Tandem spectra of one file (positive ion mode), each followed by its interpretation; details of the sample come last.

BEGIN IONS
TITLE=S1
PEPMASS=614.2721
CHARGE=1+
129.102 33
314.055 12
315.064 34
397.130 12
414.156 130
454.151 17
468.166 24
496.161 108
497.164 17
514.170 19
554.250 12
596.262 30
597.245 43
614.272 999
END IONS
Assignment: Precursor loses NH3 to 597.245, H2O to 596.262. Candidate ion formulas, none certain: C31H40N3O10+, score 0.28. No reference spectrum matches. Observed at 0.8 min.

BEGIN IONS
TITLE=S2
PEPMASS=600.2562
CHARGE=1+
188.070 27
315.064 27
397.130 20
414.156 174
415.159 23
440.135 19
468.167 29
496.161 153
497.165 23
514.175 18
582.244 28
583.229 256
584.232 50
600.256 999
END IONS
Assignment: Precursor loses NH3 to 583.229, H2O to 582.244. Candidate ion formulas, none certain: C30H38N3O10+, score 0.61; C31H39FN3O6S+, score 0.12. Under C30H38N3O10+: main product ions: 583.229 C30H35N2O10+, 582.244 C30H36N3O9+, 496.161 C26H26NO9+, 468.167 C25H26NO8+, 440.135 C23H22NO8+, 414.156 C22H24NO7+, 397.130 C22H21O7+, 188.070 C11H10NO2+. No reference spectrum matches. Observed at 1.0 min.

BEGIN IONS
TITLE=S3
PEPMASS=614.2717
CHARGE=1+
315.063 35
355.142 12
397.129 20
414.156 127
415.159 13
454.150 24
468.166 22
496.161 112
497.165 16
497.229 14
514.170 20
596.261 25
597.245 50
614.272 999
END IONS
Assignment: Precursor loses NH3 to 597.245, H2O to 596.261. Candidate ion formulas, none certain: C31H40N3O10+, score 0.61. Under C31H40N3O10+: fragment formulas: 597.245 C31H37N2O10+, 596.261 C31H38N3O9+, 514.170 C26H28NO10+, 497.229 C27H33N2O7+, 496.161 C26H26NO9+, 468.166 C25H26NO8+, 454.150 C24H24NO8+, 414.156 C22H24NO7+, 397.129 C22H21O7+. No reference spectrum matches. Observed at 1.0 min.

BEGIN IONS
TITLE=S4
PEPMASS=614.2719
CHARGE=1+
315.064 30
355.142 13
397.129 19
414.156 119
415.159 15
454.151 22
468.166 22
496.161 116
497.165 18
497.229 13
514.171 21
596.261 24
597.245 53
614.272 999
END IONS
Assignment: Precursor loses NH3 to 597.245, H2O to 596.261. Candidate ion formulas, none certain: C31H40N3O10+, score 0.23. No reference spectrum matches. Observed at 1.1 min.

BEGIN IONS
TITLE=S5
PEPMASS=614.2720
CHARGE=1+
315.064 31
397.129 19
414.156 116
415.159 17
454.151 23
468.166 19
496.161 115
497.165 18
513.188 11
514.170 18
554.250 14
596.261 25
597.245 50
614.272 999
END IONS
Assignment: Precursor loses NH3 to 597.245, H2O to 596.261, C2H4O2 to 554.250. Candidate ion formulas, none certain: C31H40N3O10+, score 0.35. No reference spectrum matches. Observed at 1.2 min.

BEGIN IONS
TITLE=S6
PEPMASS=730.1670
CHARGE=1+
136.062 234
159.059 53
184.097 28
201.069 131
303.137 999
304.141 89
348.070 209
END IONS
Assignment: Likely 3'-dephospho-acetyl-coenzyme A, CC(=O)SCCNC(=O)CCNC(=O)C(O)C(C)(C)COP(=O)(O)OP(=O)(O)OCC1OC(n2cnc3c(N)ncnc32)C(O)C1O (C23H37N7O14P2S, [M+H]+). Class: Fatty Acyls. Observed at 1.2 min.
Structure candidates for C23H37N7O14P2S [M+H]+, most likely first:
- 3'-dephospho-acetyl-coenzyme A, CC(=O)SCCNC(=O)CCNC(=O)C(O)C(C)(C)COP(=O)(O)OP(=O)(O)OCC1OC(n2cnc3c(N)ncnc32)C(O)C1O, p=72%
- other, p=28%
Peak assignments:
- 159.059 = C6H11N2OS+
- 136.062 = C5H6N5+ protonated adenine

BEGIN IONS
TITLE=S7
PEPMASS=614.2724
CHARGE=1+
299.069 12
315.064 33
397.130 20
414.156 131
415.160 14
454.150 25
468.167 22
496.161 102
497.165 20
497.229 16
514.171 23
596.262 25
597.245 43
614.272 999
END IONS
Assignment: Precursor loses NH3 to 597.245, H2O to 596.262. Candidate ion formulas, none certain: C31H40N3O10+, score 0.19. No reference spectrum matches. Observed at 1.3 min.

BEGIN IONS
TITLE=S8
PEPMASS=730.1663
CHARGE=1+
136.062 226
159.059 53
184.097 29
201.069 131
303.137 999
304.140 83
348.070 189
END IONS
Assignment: Likely 3'-dephospho-acetyl-coenzyme A, CC(=O)SCCNC(=O)CCNC(=O)C(O)C(C)(C)COP(=O)(O)OP(=O)(O)OCC1OC(n2cnc3c(N)ncnc32)C(O)C1O (C23H37N7O14P2S, [M+H]+). Class: Fatty Acyls. Observed at 1.3 min.
Structure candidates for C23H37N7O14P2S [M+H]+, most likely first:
- 3'-dephospho-acetyl-coenzyme A, CC(=O)SCCNC(=O)CCNC(=O)C(O)C(C)(C)COP(=O)(O)OP(=O)(O)OCC1OC(n2cnc3c(N)ncnc32)C(O)C1O, p=72%
- other, p=28%
Peak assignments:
- 159.059 = C6H11N2OS+
- 136.062 = C5H6N5+ protonated adenine

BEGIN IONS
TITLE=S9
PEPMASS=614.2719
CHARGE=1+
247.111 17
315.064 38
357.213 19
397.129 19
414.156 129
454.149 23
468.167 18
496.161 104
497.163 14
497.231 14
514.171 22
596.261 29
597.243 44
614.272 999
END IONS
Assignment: Precursor loses H2O to 596.261. Candidate ion formulas, none certain: C31H40N3O10+, score 0.32. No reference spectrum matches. Observed at 1.3 min.

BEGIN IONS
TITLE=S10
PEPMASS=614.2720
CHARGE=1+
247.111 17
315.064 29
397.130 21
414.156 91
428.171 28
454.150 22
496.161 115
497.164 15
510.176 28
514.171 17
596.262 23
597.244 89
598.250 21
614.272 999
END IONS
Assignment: Precursor loses NH3 to 597.244, H2O to 596.262. Candidate ion formulas, none certain: C31H40N3O10+, score 0.42. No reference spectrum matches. Observed at 1.4 min.

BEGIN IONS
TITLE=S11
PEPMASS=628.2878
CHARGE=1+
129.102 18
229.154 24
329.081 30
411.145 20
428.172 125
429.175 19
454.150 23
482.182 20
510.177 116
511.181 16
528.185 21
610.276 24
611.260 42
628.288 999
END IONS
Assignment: Precursor loses NH3 to 611.260, H2O to 610.276. Candidate ion formulas, none certain: C32H42N3O10+, score 0.26. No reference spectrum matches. Observed at 1.5 min.

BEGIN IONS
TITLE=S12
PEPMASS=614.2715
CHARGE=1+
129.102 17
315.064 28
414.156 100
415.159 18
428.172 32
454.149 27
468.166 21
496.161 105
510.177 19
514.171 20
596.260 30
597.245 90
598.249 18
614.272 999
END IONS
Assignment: Precursor loses NH3 to 597.245, H2O to 596.260. Candidate ion formulas, none certain: C31H40N3O10+, score 0.33. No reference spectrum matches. Observed at 1.6 min.

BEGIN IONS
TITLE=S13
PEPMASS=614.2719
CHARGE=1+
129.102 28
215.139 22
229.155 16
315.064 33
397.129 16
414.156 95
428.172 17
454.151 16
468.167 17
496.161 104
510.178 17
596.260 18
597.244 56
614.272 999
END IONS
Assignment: Precursor loses NH3 to 597.244, H2O to 596.260. Candidate ion formulas, none certain: C31H40N3O10+, score 0.36. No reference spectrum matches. Observed at 1.7 min.

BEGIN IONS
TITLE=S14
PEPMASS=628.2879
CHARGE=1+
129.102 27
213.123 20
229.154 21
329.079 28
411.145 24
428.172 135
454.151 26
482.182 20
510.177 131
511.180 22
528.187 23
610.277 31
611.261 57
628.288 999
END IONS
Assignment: Precursor loses NH3 to 611.261, H2O to 610.277. Candidate ion formulas, none certain: C32H42N3O10+, score 0.20. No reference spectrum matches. Observed at 1.7 min.

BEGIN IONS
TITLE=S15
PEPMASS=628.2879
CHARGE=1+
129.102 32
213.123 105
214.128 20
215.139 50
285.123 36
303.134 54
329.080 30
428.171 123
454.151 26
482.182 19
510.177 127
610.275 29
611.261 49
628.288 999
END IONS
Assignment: Precursor loses NH3 to 611.261, H2O to 610.275. Candidate ion formulas, none certain: C32H42N3O10+, score 0.27. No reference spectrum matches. Observed at 1.8 min.

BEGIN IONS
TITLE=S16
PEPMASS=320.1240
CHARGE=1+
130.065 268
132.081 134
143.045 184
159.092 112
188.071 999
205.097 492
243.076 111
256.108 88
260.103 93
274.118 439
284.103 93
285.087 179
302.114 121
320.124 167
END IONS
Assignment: Tentatively aspartyltryptophan, NC(CC(=O)O)C(=O)NC(Cc1c[nH]c2ccccc12)C(=O)O or a related isomer (C15H17N3O5, [M+H]+). Observed at 1.9 min.
Structure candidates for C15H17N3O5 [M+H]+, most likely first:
- aspartyltryptophan, NC(CC(=O)O)C(=O)NC(Cc1c[nH]c2ccccc12)C(=O)O, p=56%
- NC(CC(=O)NC(Cc1c[nH]c2ccccc12)C(=O)O)C(=O)O, p=4%
- other, p=40%
Peak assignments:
- 320.124 = C15H18N3O5+ (precursor)
- 302.114 = C15H16N3O4+ (H2O lost)
- 285.087 = C15H13N2O4+ (H2O + NH3 lost)
- 284.103 = C15H14N3O3+ (2 H2O lost)
- 274.118 = C14H16N3O3+ (CH2O2 lost)
- 260.103 = C13H14N3O3+ (C2H4O2 lost)
- 256.108 = C14H14N3O2+ (CH2O2 + H2O lost)
- 243.076 = C13H11N2O3+ (C2H7NO2 lost)
- 205.097 = C11H13N2O2+
- 188.071 = C11H10NO2+
- 159.092 = C10H11N2+
- 143.045 = C5H7N2O3+
- 132.081 = C9H10N+
- 130.065 = C9H8N+

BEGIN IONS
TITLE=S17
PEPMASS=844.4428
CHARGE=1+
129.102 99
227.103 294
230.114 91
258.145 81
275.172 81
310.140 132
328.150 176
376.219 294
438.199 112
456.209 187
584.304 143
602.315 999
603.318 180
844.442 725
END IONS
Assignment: Best ion formula, uncertain: C36H62N9O14+. Observed at 1.9 min.
Peak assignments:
- 844.442 = C36H62N9O14+ (precursor)
- 227.103 = C10H15N2O4+
- 129.102 = C6H13N2O+

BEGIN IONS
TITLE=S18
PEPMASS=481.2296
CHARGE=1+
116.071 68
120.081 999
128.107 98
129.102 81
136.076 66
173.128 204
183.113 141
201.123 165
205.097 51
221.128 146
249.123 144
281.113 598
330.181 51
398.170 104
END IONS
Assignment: Likely formula C22H32N4O8 ([M+H]+, ion C22H33N4O8+). This scan alone may not settle the call. Observed at 2.1 min.
Peak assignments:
- 398.170 = C21H24N3O5+ (CH9NO3 lost)
- 330.181 = C18H24N3O3+
- 281.113 = C13H17N2O5+
- 249.123 = C13H17N2O3+
- 221.128 = C12H17N2O2+
- 205.097 = C11H13N2O2+
- 201.123 = C9H17N2O3+
- 183.113 = C9H15N2O2+
- 173.128 = C8H17N2O2+
- 136.076 = C8H10NO+
- 129.102 = C6H13N2O+
- 128.107 = C7H14NO+
- 120.081 = C8H10N+
- 116.071 = C5H10NO2+

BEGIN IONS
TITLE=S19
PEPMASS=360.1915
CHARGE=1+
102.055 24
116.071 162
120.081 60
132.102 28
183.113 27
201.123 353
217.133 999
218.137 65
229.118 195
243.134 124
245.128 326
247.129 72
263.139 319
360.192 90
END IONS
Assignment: Tentatively Pro-Phe-Pro, O=C(NC(Cc1ccccc1)C(=O)N1CCCC1C(=O)O)C1CCCN1 or a related isomer (C19H25N3O4, [M+H]+). Class: Polypeptides. Observed at 2.2 min.
Structure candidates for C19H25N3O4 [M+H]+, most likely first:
- Pro-Phe-Pro, O=C(NC(Cc1ccccc1)C(=O)N1CCCC1C(=O)O)C1CCCN1, p=69%
- Phe-Pro-Pro, NC(Cc1ccccc1)C(=O)N1CCCC1C(=O)N1CCCC1C(=O)O, p=7%
- other, p=24%
Peak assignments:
- 360.192 = C19H26N3O4+ (precursor)
- 263.139 = C14H19N2O3+ (C5H7NO lost)
- 245.128 = C14H17N2O2+
- 243.134 = C11H19N2O4+
- 229.118 = C10H17N2O4+
- 217.133 = C13H17N2O+
- 201.123 = C9H17N2O3+
- 120.081 = C8H10N+
- 116.071 = C5H10NO2+

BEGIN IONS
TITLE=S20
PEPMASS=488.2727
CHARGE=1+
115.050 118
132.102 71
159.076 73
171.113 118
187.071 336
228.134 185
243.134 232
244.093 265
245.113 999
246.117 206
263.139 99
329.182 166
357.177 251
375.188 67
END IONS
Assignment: Fragments with one fitting formula: 159.076 C6H11N2O3+, 115.050 C4H7N2O2+. Candidate ion formulas, none certain: C24H39N3NaO6+, score 0.09. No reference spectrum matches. Observed at 2.2 min.

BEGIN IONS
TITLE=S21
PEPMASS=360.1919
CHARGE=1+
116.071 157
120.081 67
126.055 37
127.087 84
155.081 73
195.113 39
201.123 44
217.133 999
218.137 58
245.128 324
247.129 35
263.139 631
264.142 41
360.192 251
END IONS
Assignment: Tentatively Pro-Phe-Pro, O=C(NC(Cc1ccccc1)C(=O)N1CCCC1C(=O)O)C1CCCN1 or a related isomer (C19H25N3O4, [M+H]+). Class: Polypeptides. Observed at 2.3 min.
Structure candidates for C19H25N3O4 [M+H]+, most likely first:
- Pro-Phe-Pro, O=C(NC(Cc1ccccc1)C(=O)N1CCCC1C(=O)O)C1CCCN1, p=67%
- Phe-Pro-Pro, NC(Cc1ccccc1)C(=O)N1CCCC1C(=O)N1CCCC1C(=O)O, p=7%
- other, p=26%
Peak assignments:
- 360.192 = C19H26N3O4+ (precursor)
- 263.139 = C14H19N2O3+ (C5H7NO lost)
- 245.128 = C14H17N2O2+
- 217.133 = C13H17N2O+
- 201.123 = C9H17N2O3+
- 155.081 = C7H11N2O2+
- 127.087 = C6H11N2O+
- 120.081 = C8H10N+
- 116.071 = C5H10NO2+

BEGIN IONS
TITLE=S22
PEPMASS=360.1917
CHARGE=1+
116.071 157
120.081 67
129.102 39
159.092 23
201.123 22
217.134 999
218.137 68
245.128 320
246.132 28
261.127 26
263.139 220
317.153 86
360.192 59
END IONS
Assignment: Likely Pro-Phe-Pro, O=C(NC(Cc1ccccc1)C(=O)N1CCCC1C(=O)O)C1CCCN1 or a close isomer (C19H25N3O4, [M+H]+). Observed at 2.4 min.
Structure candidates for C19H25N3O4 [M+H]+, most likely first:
- Pro-Phe-Pro, O=C(NC(Cc1ccccc1)C(=O)N1CCCC1C(=O)O)C1CCCN1, p=72%
- Phe-Pro-Pro, NC(Cc1ccccc1)C(=O)N1CCCC1C(=O)N1CCCC1C(=O)O, p=8%
- other, p=20%
Peak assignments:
- 360.192 = C19H26N3O4+ (precursor)
- 263.139 = C14H19N2O3+ (C5H7NO lost)
- 245.128 = C14H17N2O2+
- 217.134 = C13H17N2O+
- 120.081 = C8H10N+
- 116.071 = C5H10NO2+

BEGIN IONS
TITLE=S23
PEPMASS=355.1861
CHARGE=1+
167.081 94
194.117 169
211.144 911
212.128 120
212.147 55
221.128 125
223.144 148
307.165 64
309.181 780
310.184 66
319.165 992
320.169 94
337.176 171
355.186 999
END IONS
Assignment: Tentatively CC(C)CC1C(=O)N2CCCC2C2(O)OC(C(=O)O)(C(C)C)C(=O)N12 or a related isomer (C17H26N2O6, [M+H]+). Observed at 2.4 min.
Structure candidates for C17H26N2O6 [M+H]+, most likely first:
- CC(C)CC1C(=O)N2CCCC2C2(O)OC(C(=O)O)(C(C)C)C(=O)N12, p=27%
- other, p=73%
Peak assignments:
- 355.186 = C17H27N2O6+ (precursor)
- 337.176 = C17H25N2O5+ (H2O lost)
- 319.165 = C17H23N2O4+ (2 H2O lost)
- 309.181 = C16H25N2O4+ (CH2O2 lost)
- 307.165 = C16H23N2O4+ (CH4O2 lost)
- 223.144 = C12H19N2O2+
- 221.128 = C12H17N2O2+
- 212.128 = C11H18NO3+
- 211.144 = C11H19N2O2+
- 194.117 = C11H16NO2+
- 167.081 = C8H11N2O2+

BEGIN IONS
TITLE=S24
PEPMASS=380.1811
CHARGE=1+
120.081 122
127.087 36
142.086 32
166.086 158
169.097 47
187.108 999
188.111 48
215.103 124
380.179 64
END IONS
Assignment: Likely Asp-Val-Phe, CC(C)C(NC(=O)C(N)CC(=O)O)C(=O)NC(Cc1ccccc1)C(=O)O or a close isomer (C18H25N3O6, [M+H]+). Class: Polypeptides. Observed at 2.4 min.
Structure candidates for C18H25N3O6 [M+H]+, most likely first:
- Asp-Val-Phe, CC(C)C(NC(=O)C(N)CC(=O)O)C(=O)NC(Cc1ccccc1)C(=O)O, p=71%
- other, p=29%
Peak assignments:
- 380.179 = C18H26N3O6+ (precursor)
- 215.103 = C9H15N2O4+
- 187.108 = C8H15N2O3+
- 169.097 = C8H13N2O2+
- 166.086 = C9H12NO2+
- 120.081 = C8H10N+

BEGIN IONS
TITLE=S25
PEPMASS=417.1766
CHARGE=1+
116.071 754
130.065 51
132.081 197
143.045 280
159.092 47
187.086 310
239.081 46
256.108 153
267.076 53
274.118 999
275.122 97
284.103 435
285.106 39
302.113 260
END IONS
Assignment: Likely NC(CC(=O)O)C(=O)NC(Cc1c[nH]c2ccccc12)C(=O)N1CCCC1C(=O)O or a close isomer (C20H24N4O6, [M+H]+). Observed at 2.5 min.
Structure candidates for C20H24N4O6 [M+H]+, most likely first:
- NC(CC(=O)O)C(=O)NC(Cc1c[nH]c2ccccc12)C(=O)N1CCCC1C(=O)O, p=72%
- other, p=28%
Peak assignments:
- 302.113 = C15H16N3O4+
- 284.103 = C15H14N3O3+
- 274.118 = C14H16N3O3+
- 267.076 = C15H11N2O3+
- 256.108 = C14H14N3O2+
- 239.081 = C14H11N2O2+
- 187.086 = C11H11N2O+
- 159.092 = C10H11N2+
- 143.045 = C5H7N2O3+
- 132.081 = C9H10N+
- 130.065 = C9H8N+
- 116.071 = C5H10NO2+

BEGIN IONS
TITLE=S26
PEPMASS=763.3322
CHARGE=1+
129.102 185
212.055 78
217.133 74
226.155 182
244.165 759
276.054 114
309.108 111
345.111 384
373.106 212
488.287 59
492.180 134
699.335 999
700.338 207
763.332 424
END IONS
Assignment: Best ion formula, uncertain: C35H51N6O11S+. Observed at 2.6 min.
Peak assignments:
- 763.332 = C35H51N6O11S+ (precursor)
- 492.180 = C23H30N3O7S+
- 309.108 = C14H17N2O6+
- 244.165 = C11H22N3O3+
- 226.155 = C11H20N3O2+
- 217.133 = C13H17N2O+
- 212.055 = C9H10NO5+
- 129.102 = C6H13N2O+

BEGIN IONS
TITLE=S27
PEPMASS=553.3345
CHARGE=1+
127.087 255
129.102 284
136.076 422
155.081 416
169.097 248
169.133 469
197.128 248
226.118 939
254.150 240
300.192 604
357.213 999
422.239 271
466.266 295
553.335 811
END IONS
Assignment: Likely formula C26H44N6O7 ([M+H]+, ion C26H45N6O7+). Class: Polypeptides. Observed at 2.6 min.
Structure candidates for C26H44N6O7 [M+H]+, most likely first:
- CC(C)CC(NC(=O)C(C)NC(=O)C1CCCN1C(=O)CNC(=O)C(NC(=O)C1CCCN1)C(C)C)C(=O)O (in silico), p=12%
- CCC(C)C(NC(=O)C(C)NC(=O)C1CCCN1C(=O)CNC(=O)C(NC(=O)C1CCCN1)C(C)C)C(=O)O (in silico), p=3%
- other, p=85%
Peak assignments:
- 553.335 = C26H45N6O7+ (precursor)
- 466.266 = C22H36N5O6+ (C4H9NO lost)
- 422.239 = C20H32N5O5+
- 357.213 = C16H29N4O5+
- 300.192 = C14H26N3O4+
- 254.150 = C12H20N3O3+
- 226.118 = C10H16N3O3+
- 197.128 = C10H17N2O2+
- 169.133 = C9H17N2O+
- 169.097 = C8H13N2O2+
- 155.081 = C7H11N2O2+
- 136.076 = C8H10NO+
- 129.102 = C6H13N2O+
- 127.087 = C6H11N2O+

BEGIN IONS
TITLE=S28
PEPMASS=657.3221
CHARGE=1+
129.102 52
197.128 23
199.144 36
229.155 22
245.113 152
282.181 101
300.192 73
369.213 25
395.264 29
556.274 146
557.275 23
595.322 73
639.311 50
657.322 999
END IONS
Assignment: Best ion formula, uncertain: C30H46N6NaO9+. Observed at 2.6 min.
Peak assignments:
- 657.322 = C30H46N6NaO9+ (precursor)
- 639.311 = C30H44N6NaO8+ (H2O lost)
- 595.322 = C29H44N6NaO6+ (CH2O3 lost)
- 282.181 = C14H24N3O3+
- 229.155 = C11H21N2O3+
- 199.144 = C10H19N2O2+
- 197.128 = C10H17N2O2+
- 129.102 = C6H13N2O+

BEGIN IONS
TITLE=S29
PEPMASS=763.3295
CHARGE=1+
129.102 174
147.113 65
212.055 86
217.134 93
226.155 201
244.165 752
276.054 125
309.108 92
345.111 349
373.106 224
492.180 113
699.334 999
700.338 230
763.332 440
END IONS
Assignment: Best ion formula, uncertain: C35H51N6O11S+. Observed at 2.7 min.
Peak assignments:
- 763.332 = C35H51N6O11S+ (precursor)
- 492.180 = C23H30N3O7S+
- 309.108 = C14H17N2O6+
- 244.165 = C11H22N3O3+
- 226.155 = C11H20N3O2+
- 217.134 = C13H17N2O+
- 212.055 = C9H10NO5+
- 147.113 = C6H15N2O2+
- 129.102 = C6H13N2O+

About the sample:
Source: Streptomyces sp.
MS platform: Q Exactive
Medium: ISP-2 agar
Extract: methanol
Time: 14 days
Method: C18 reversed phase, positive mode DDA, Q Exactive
Material: culture extract
Data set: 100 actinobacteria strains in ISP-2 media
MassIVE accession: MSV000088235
